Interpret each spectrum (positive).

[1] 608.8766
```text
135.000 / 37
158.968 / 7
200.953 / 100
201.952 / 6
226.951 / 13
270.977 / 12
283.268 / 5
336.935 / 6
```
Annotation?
Likely inorganic or metal-containing ion. tR 634 s.

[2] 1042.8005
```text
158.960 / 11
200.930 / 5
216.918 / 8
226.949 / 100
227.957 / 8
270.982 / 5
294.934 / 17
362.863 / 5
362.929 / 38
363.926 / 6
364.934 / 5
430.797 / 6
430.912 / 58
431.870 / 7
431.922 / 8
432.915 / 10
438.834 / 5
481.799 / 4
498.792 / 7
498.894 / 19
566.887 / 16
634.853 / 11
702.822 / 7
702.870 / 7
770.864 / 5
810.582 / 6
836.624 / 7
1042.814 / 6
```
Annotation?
Likely salt cluster ion: C15H13O28F3Na15+. tR 635 s.

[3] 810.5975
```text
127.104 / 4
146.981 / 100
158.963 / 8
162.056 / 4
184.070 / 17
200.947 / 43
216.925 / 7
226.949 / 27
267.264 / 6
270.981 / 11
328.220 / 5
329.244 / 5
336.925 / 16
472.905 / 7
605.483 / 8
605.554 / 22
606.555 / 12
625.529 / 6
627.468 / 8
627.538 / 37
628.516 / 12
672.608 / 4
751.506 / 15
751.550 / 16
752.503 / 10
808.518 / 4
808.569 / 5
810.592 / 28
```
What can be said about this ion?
Ion formula probably C46H85NO8P+. tR 636 s.

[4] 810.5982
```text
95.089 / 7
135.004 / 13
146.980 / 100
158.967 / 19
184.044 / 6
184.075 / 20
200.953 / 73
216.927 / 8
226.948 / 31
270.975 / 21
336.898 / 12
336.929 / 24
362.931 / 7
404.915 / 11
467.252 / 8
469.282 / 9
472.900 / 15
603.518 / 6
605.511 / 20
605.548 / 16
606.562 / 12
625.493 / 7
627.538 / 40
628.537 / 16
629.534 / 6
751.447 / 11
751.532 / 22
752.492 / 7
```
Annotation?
Ion formula probably C46H85NO8P+. A better scan would help confirm this. tR 638 s.

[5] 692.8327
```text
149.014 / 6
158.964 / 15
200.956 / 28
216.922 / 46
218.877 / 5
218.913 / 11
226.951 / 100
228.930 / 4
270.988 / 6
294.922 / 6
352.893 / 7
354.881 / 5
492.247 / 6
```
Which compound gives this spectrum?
Likely inorganic or metal-containing ion. tR 640 s.

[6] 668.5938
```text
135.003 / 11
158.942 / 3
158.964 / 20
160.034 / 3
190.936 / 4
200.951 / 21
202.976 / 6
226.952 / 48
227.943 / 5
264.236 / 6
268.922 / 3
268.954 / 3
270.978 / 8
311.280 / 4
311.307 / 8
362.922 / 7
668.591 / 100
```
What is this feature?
Ion formula probably C42H79NNaO3+. Another ion of the same compound would help confirm this. tR 641 s.

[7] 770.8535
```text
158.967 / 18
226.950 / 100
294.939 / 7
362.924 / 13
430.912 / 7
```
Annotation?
Likely salt cluster ion: C11H7O18F6Na10+. tR 646 s.

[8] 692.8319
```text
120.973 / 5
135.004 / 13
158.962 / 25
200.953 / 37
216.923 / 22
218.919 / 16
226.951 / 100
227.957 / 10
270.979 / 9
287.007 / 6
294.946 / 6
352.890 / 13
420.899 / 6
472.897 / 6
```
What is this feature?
Likely inorganic or metal-containing ion. tR 651 s.

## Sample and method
Source given for the study: animalia
Instrument: maXis
Preparation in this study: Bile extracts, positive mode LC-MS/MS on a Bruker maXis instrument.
Material: bile
Method: positive mode LC-MS/MS, maXis
Data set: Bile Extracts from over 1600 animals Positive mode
Keywords: Bile Acids, Animals, Bile Salts
Repository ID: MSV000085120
